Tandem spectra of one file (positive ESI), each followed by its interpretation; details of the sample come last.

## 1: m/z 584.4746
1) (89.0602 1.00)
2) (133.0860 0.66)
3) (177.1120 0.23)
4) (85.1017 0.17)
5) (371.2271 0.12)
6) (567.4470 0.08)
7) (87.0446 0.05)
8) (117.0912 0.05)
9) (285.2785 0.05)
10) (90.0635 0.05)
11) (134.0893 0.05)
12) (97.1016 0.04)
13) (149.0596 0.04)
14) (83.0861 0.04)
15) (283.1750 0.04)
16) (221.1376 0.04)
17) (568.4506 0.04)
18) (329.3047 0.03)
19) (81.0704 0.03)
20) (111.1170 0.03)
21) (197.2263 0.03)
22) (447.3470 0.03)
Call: [M+NH4]+ of C30H62O9; a weak lead is CCCCCCCCCCCCCCOCCOCCOCCOCCOCCOCCOCCOCCO or something close to it. Class: Organooxygen compounds. Eluted at 345 s.
Chance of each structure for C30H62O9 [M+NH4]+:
CCCCCCCCCCCCCCOCCOCCOCCOCCOCCOCCOCCOCCO, p=0.64
other, p=0.36
Peaks:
85.1017 = C6H13+
87.0446 = C4H7O2+
89.0602 = C4H9O2+
97.1016 = C7H13+
117.0912 = C6H13O2+
177.1120 = C8H17O4+
285.2785 = C18H37O2+
371.2271 = C16H35O9+
567.4470 = C30H63O9+ (loss of NH3)

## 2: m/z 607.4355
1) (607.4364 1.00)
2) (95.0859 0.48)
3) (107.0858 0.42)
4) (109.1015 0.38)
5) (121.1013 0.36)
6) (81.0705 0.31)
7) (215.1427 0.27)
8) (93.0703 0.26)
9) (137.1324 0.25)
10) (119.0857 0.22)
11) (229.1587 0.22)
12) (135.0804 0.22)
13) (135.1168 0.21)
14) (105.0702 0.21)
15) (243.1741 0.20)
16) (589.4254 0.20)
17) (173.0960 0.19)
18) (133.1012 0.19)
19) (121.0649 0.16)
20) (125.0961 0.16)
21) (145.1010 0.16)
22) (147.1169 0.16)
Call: Best ion formula, uncertain: C39H59O5+. This ion alone may not settle the call. Eluted at 341 s.
Peaks:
81.0705 = C6H9+
93.0703 = C7H9+
95.0859 = C7H11+
105.0702 = C8H9+
107.0858 = C8H11+
109.1015 = C8H13+
119.0857 = C9H11+
121.0649 = C8H9O+
135.1168 = C10H15+
137.1324 = C10H17+
145.1010 = C11H13+
147.1169 = C11H15+
173.0960 = C12H13O+
215.1427 = C15H19O+
229.1587 = C16H21O+
243.1741 = C17H23O+
589.4254 = C39H57O4+ (loss of H2O)
607.4364 = precursor

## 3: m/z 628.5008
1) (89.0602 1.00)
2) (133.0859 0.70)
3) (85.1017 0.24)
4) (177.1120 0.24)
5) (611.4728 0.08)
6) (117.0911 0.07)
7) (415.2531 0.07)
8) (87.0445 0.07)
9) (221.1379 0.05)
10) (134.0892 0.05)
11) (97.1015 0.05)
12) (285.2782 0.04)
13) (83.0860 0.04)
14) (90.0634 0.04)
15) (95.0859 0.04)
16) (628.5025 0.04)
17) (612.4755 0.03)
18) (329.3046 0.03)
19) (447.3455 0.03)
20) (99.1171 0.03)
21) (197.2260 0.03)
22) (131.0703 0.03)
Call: [M+NH4]+ of C32H66O10; a weak lead is CCCCCCCCCCCCCCOCCOCCOCCOCCOCCOCCOCCOCCOCCO or something close to it. Class: Organooxygen compounds. Eluted at 340 s.
Peaks:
83.0860 = C6H11+
85.1017 = C6H13+
87.0445 = C4H7O2+
89.0602 = C4H9O2+
97.1015 = C7H13+
117.0911 = C6H13O2+
177.1120 = C8H17O4+
221.1379 = C10H21O5+
285.2782 = C18H37O2+
415.2531 = C18H39O10+
611.4728 = C32H67O10+ (loss of NH3)
628.5025 = precursor

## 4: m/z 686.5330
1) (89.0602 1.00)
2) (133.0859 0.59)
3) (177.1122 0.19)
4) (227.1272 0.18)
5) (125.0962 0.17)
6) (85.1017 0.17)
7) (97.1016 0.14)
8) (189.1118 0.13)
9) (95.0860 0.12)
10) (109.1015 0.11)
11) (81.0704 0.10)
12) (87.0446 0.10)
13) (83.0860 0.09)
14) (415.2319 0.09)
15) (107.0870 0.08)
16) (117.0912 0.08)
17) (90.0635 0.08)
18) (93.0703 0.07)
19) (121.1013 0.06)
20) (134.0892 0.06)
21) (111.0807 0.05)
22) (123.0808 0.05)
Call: Low-mass fragments fit 117.0912 C6H13O2+, 111.0807 C7H11O+, 109.1015 C8H13+, 97.1016 C7H13+, 95.0860 C7H11+, 93.0703 C7H9+, 89.0602 C4H9O2+, 87.0446 C4H7O2+, 85.1017 C6H13+, 83.0860 C6H11+, 81.0704 C6H9+. Formula: undetermined. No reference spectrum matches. Eluted at 337 s.

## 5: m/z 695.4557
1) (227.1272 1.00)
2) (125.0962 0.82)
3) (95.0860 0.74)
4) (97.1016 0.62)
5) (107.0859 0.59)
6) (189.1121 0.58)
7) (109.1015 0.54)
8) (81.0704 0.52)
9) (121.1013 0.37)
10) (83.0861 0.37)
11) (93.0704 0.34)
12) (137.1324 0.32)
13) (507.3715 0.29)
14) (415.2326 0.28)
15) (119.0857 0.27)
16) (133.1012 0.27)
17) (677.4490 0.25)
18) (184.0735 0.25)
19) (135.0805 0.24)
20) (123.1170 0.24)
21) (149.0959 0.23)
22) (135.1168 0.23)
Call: Low-mass fragments fit 137.1324 C10H17+, 135.1168 C10H15+, 123.1170 C9H15+, 119.0857 C9H11+, 109.1015 C8H13+, 107.0859 C8H11+, 97.1016 C7H13+, 95.0860 C7H11+, 93.0704 C7H9+, 83.0861 C6H11+, 81.0704 C6H9+. Ranked ion formulas (unconfirmed): C36H63N4O9+ (score 0.09, explains 100%). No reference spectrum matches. Eluted at 336 s.

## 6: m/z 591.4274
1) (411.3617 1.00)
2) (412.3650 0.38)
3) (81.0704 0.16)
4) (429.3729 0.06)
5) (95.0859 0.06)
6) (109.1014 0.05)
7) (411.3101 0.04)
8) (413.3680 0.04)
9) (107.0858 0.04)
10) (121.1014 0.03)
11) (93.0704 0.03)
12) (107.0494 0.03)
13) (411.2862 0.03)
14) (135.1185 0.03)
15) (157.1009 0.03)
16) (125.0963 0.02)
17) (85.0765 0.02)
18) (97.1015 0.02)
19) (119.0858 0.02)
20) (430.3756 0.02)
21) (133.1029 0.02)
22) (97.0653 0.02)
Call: [M+H]+ of C35H58O7; a weak lead is CCC(CCC(C)C1CCC2C3C(=O)C=C4CC(OC5OC(CO)C(O)C(O)C5O)CCC4(C)C3CCC12C)C(C)C or something close to it. Class: Steroids and steroid derivatives. Eluted at 347 s.
Chance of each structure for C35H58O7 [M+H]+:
CCC(CCC(C)C1CCC2C3C(=O)C=C4CC(OC5OC(CO)C(O)C(O)C5O)CCC4(C)C3CCC12C)C(C)C, p=0.65
other, p=0.35
Peaks:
81.0704 = C6H9+
95.0859 = C7H11+
109.1014 = C8H13+
411.3101 = C24H43O5+
411.3617 = C29H47O+
429.3729 = C29H49O2+

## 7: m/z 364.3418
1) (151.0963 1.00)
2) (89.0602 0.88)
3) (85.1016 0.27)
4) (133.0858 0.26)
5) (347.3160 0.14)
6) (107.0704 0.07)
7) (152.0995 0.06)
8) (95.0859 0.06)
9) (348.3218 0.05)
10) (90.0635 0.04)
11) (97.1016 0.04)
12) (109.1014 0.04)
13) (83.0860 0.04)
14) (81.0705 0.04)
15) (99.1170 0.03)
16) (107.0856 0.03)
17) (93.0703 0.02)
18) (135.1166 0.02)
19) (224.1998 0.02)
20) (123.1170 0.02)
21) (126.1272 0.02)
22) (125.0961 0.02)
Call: [M+NH4]+ of C20H42O4; a weak lead is 2-[2-(2-tetradecoxyethoxy)ethoxy]ethanol, CCCCCCCCCCCCCCOCCOCCOCCO or something close to it. Class: Organooxygen compounds. Eluted at 343 s.
Chance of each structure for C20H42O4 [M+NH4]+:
2-[2-(2-tetradecoxyethoxy)ethoxy]ethanol, CCCCCCCCCCCCCCOCCOCCOCCO, p=0.59
other, p=0.41
Peaks:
85.1016 = C6H13+
95.0859 = C7H11+
97.1016 = C7H13+
107.0704 = C4H11O3+
109.1014 = C8H13+
151.0963 = C6H15O4+
347.3160 = C20H43O4+ (loss of NH3)

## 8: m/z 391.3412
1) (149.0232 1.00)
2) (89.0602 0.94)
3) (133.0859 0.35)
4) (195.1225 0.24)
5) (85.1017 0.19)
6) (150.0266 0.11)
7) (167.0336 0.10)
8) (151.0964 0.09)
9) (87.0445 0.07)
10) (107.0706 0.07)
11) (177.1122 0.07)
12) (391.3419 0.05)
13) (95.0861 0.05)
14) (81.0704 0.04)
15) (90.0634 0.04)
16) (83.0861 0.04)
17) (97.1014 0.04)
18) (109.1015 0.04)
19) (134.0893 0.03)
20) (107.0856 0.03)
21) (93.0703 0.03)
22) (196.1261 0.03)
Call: Composition C22H47O5+; not identified further. Class: Organooxygen compounds. Eluted at 347 s.
Peaks:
81.0704 = C6H9+
83.0861 = C6H11+
85.1017 = C6H13+
87.0445 = C4H7O2+
95.0861 = C7H11+
107.0706 = C4H11O3+
151.0964 = C6H15O4+
195.1225 = C8H19O5+
391.3419 = precursor

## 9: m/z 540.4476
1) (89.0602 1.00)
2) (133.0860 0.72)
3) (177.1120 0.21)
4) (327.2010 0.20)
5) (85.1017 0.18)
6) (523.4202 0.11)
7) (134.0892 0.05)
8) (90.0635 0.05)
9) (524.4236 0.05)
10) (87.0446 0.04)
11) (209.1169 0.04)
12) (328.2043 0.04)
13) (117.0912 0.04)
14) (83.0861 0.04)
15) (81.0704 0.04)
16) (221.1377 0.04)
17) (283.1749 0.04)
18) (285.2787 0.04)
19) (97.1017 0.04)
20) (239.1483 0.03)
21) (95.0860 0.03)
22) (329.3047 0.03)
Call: [M+NH4]+ of C28H58O8; a weak lead is CCCCCCCCCCCCCCOCCOCCOCCOCCOCCOCCOCCO or something close to it. Class: Organooxygen compounds. Eluted at 344 s.
Chance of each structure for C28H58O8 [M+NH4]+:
CCCCCCCCCCCCCCOCCOCCOCCOCCOCCOCCOCCO, p=0.57
other, p=0.43
Peaks:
85.1017 = C6H13+
87.0446 = C4H7O2+
209.1169 = C12H17O3+
327.2010 = C14H31O8+
523.4202 = C28H59O8+ (loss of NH3)

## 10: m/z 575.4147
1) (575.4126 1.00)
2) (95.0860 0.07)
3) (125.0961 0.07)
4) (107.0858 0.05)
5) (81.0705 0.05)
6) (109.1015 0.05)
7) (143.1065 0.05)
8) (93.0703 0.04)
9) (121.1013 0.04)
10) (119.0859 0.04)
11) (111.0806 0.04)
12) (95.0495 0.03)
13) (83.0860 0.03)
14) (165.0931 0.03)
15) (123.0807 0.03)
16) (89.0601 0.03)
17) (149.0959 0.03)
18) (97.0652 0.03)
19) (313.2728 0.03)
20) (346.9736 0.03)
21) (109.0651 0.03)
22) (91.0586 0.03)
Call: Best ion formula, uncertain: C29H60NaO9+. This ion alone may not settle the call. Eluted at 343 s.
Peaks:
81.0705 = C6H9+
83.0860 = C6H11+
89.0601 = C4H9O2+
93.0703 = C7H9+
95.0495 = C6H7O+
95.0860 = C7H11+
97.0652 = C6H9O+
107.0858 = C8H11+
109.0651 = C7H9O+
109.1015 = C8H13+
111.0806 = C7H11O+
119.0859 = C9H11+
143.1065 = C8H15O2+
313.2728 = C19H37O3+
575.4126 = precursor

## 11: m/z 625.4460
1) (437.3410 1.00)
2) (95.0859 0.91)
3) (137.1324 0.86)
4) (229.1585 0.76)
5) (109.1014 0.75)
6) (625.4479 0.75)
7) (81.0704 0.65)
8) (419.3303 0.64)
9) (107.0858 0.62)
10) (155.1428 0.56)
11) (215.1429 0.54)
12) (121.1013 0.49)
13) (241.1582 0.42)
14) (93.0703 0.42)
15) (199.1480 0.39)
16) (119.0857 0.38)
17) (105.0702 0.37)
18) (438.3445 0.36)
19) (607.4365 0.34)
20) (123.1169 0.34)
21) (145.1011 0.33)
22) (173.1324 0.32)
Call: Best ion formula, uncertain: C39H61O6+. This scan alone may not settle the call. Eluted at 341 s.
Peaks:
81.0704 = C6H9+
93.0703 = C7H9+
95.0859 = C7H11+
105.0702 = C8H9+
107.0858 = C8H11+
109.1014 = C8H13+
119.0857 = C9H11+
123.1169 = C9H15+
137.1324 = C10H17+
145.1011 = C11H13+
155.1428 = C10H19O+
173.1324 = C13H17+
199.1480 = C15H19+
215.1429 = C15H19O+
229.1585 = C16H21O+
241.1582 = C17H21O+
419.3303 = C30H43O+
437.3410 = C30H45O2+
607.4365 = C39H59O5+ (loss of H2O)
625.4479 = precursor

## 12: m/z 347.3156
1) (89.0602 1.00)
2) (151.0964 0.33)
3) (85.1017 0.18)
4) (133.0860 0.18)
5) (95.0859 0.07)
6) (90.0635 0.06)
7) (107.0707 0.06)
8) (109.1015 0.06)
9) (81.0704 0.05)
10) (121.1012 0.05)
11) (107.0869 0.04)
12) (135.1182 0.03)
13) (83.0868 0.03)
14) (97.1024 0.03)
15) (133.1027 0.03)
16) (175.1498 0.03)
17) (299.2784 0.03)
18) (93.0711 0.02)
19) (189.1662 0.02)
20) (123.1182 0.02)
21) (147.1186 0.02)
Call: [M+H]+ of C20H42O4; probably 2-[2-(2-tetradecoxyethoxy)ethoxy]ethanol, CCCCCCCCCCCCCCOCCOCCOCCO or a near isomer. Class: Organooxygen compounds. Eluted at 348 s.
Chance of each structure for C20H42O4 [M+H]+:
2-[2-(2-tetradecoxyethoxy)ethoxy]ethanol, CCCCCCCCCCCCCCOCCOCCOCCO, p=0.71
other, p=0.29
Peaks:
81.0704 = C6H9+
85.1017 = C6H13+
95.0859 = C7H11+
107.0707 = C4H11O3+
109.1015 = C8H13+
151.0964 = C6H15O4+

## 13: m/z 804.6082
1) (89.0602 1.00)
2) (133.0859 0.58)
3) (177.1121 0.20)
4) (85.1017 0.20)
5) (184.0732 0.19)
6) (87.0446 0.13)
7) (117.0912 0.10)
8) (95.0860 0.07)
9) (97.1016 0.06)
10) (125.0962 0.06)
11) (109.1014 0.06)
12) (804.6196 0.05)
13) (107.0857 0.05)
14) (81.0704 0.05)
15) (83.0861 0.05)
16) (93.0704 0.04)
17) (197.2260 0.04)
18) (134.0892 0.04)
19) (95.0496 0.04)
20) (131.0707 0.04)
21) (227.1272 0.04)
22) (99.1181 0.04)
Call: Low-mass fragments fit 117.0912 C6H13O2+, 109.1014 C8H13+, 107.0857 C8H11+, 97.1016 C7H13+, 95.0860 C7H11+, 89.0602 C4H9O2+, 87.0446 C4H7O2+, 85.1017 C6H13+. Formula: undetermined. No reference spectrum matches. Eluted at 341 s.

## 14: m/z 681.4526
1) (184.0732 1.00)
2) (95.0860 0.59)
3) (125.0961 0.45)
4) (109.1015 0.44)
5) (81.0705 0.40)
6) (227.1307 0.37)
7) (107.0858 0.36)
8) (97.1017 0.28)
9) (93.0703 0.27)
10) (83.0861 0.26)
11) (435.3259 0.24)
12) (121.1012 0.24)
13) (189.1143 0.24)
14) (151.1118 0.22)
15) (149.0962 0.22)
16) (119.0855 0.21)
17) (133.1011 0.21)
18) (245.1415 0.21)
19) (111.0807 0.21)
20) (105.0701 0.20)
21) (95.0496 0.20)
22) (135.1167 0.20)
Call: Low-mass fragments fit 151.1118 C10H15O+, 135.1167 C10H15+, 119.0855 C9H11+, 111.0807 C7H11O+, 109.1015 C8H13+, 107.0858 C8H11+, 105.0701 C8H9+, 97.1017 C7H13+, 95.0860 C7H11+, 95.0496 C6H7O+, 93.0703 C7H9+, 83.0861 C6H11+, 81.0705 C6H9+. Formula: undetermined. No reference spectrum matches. Eluted at 337 s.

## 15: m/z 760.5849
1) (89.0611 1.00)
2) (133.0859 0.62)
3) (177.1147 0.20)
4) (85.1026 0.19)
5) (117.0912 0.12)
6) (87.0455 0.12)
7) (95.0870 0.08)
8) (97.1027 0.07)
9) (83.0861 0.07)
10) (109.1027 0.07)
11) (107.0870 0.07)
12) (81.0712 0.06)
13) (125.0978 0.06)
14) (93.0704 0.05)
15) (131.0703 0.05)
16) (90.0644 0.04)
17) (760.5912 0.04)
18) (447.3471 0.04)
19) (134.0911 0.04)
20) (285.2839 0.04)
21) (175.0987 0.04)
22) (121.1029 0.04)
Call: Best ion formula, uncertain: C44H83KNO6+. This ion alone may not settle the call. Eluted at 343 s.

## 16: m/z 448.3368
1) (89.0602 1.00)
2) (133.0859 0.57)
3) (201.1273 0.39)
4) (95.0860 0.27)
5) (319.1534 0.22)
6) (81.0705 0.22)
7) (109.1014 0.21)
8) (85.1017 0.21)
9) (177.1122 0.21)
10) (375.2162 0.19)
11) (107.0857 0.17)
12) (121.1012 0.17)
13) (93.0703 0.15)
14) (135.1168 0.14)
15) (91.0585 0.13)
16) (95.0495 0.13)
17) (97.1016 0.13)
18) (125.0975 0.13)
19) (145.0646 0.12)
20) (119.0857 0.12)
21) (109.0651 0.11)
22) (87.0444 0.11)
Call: Low-mass fragments fit 135.1168 C10H15+, 119.0857 C9H11+, 109.1014 C8H13+, 109.0651 C7H9O+, 107.0857 C8H11+, 97.1016 C7H13+, 95.0860 C7H11+, 95.0495 C6H7O+, 93.0703 C7H9+, 89.0602 C4H9O2+, 87.0444 C4H7O2+, 85.1017 C6H13+, 81.0705 C6H9+. Formula: undetermined. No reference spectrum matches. Eluted at 336 s.

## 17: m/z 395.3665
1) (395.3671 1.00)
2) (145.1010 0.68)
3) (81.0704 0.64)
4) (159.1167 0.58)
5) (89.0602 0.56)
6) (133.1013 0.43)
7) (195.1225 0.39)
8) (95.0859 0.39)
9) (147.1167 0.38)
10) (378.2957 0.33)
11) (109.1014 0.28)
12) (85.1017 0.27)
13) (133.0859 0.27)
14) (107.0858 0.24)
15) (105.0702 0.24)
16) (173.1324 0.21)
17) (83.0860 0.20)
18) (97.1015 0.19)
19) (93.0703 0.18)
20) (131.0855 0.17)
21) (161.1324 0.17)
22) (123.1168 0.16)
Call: Ion C29H47+, likely [M+H-2H2O]+ of C29H50O2; structure open. Class: Steroids and steroid derivatives. Eluted at 344 s.
Peaks:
81.0704 = C6H9+
83.0860 = C6H11+
85.1017 = C6H13+
93.0703 = C7H9+
95.0859 = C7H11+
97.1015 = C7H13+
105.0702 = C8H9+
107.0858 = C8H11+
109.1014 = C8H13+
123.1168 = C9H15+
131.0855 = C10H11+
145.1010 = C11H13+
147.1167 = C11H15+
159.1167 = C12H15+
161.1324 = C12H17+
173.1324 = C13H17+
395.3671 = precursor

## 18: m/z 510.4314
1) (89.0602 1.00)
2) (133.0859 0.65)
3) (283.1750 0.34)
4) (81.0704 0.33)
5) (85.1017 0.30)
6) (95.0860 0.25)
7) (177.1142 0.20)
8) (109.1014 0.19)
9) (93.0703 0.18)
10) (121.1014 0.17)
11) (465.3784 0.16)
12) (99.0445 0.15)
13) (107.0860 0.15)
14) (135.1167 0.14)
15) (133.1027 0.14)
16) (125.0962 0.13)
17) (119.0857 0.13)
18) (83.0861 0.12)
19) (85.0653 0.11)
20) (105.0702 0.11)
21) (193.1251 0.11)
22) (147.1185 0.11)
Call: Low-mass fragments fit 135.1167 C10H15+, 119.0857 C9H11+, 109.1014 C8H13+, 107.0860 C8H11+, 105.0702 C8H9+, 99.0445 C5H7O2+, 95.0860 C7H11+, 93.0703 C7H9+, 89.0602 C4H9O2+, 85.1017 C6H13+, 85.0653 C5H9O+, 83.0861 C6H11+, 81.0704 C6H9+. Formula: undetermined. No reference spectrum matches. Eluted at 348 s.

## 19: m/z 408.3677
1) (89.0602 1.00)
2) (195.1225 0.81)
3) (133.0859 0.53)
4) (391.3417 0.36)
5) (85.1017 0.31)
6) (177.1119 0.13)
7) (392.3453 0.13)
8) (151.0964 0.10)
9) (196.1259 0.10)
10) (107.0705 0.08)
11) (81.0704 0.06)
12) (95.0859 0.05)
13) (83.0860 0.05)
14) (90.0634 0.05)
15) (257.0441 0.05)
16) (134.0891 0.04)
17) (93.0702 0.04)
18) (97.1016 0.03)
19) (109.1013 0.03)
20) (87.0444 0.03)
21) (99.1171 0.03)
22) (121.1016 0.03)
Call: [M+NH4]+ of C22H46O5; a weak lead is 2-[2-[2-(2-tetradecoxyethoxy)ethoxy]ethoxy]ethanol, CCCCCCCCCCCCCCOCCOCCOCCOCCO or something close to it. Class: Organooxygen compounds. Eluted at 342 s.
Chance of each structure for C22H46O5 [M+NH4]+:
2-[2-[2-(2-tetradecoxyethoxy)ethoxy]ethoxy]ethanol, CCCCCCCCCCCCCCOCCOCCOCCOCCO, p=0.69
other, p=0.31
Peaks:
81.0704 = C6H9+
83.0860 = C6H11+
85.1017 = C6H13+
95.0859 = C7H11+
107.0705 = C4H11O3+
151.0964 = C6H15O4+
195.1225 = C8H19O5+
391.3417 = C22H47O5+ (loss of NH3)

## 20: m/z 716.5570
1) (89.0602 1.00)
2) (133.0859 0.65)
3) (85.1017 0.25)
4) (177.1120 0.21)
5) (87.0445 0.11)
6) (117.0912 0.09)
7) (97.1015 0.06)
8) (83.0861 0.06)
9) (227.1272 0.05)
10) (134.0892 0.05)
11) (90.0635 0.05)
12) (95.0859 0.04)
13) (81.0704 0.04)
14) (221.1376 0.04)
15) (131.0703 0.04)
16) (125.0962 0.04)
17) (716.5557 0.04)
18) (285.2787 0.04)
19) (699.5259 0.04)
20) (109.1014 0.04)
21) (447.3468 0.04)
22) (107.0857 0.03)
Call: Low-mass fragments fit 117.0912 C6H13O2+, 97.1015 C7H13+, 89.0602 C4H9O2+, 87.0445 C4H7O2+, 85.1017 C6H13+, 83.0861 C6H11+. Formula: undetermined. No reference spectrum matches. Eluted at 339 s.

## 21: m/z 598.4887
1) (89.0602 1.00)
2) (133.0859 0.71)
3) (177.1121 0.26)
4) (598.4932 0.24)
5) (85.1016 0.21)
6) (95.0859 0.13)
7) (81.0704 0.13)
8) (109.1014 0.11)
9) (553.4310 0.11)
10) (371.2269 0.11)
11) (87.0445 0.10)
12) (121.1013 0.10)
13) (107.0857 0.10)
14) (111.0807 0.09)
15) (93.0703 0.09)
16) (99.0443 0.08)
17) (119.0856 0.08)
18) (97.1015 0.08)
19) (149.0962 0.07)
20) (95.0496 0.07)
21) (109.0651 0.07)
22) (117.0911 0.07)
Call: [M+NH4]+ of C31H64O9; a weak lead is CCCCCCCCCCCCCCCOCCOCCOCCOCCOCCOCCOCCOCCO or something close to it. Class: Organooxygen compounds. Eluted at 339 s.
Chance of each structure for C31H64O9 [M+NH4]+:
CCCCCCCCCCCCCCCOCCOCCOCCOCCOCCOCCOCCOCCO, p=0.35
other, p=0.65
Peaks:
81.0704 = C6H9+
85.1016 = C6H13+
87.0445 = C4H7O2+
93.0703 = C7H9+
95.0496 = C6H7O+
95.0859 = C7H11+
97.1015 = C7H13+
99.0443 = C5H7O2+
107.0857 = C8H11+
109.0651 = C7H9O+
109.1014 = C8H13+
111.0807 = C7H11O+
117.0911 = C6H13O2+
119.0856 = C9H11+
371.2269 = C16H35O9+
553.4310 = C29H61O9+ (loss of C2H7N)
598.4932 = precursor

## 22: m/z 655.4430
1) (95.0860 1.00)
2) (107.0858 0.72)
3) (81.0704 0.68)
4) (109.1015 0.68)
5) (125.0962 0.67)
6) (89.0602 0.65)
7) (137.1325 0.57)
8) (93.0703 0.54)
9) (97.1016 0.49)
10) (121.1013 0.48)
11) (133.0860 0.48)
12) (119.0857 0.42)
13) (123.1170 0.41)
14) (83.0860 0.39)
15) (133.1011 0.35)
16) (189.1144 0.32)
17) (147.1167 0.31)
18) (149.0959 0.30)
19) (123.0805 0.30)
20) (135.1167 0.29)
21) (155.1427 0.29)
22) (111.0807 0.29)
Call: Low-mass fragments fit 147.1167 C11H15+, 137.1325 C10H17+, 135.1167 C10H15+, 123.1170 C9H15+, 119.0857 C9H11+, 111.0807 C7H11O+, 109.1015 C8H13+, 107.0858 C8H11+, 97.1016 C7H13+, 95.0860 C7H11+, 93.0703 C7H9+, 89.0602 C4H9O2+, 83.0860 C6H11+, 81.0704 C6H9+. Ranked ion formulas (unconfirmed): C36H63O10+ (score 0.14, explains 96%). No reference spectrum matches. Eluted at 336 s.

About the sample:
Listed for the study as a whole: Homo sapiens, environmental samples
Acquired on: Orbitrap (Q-Exactive)
Study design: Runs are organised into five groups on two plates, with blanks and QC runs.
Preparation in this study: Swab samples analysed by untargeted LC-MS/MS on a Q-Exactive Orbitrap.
Material: swab
Accession: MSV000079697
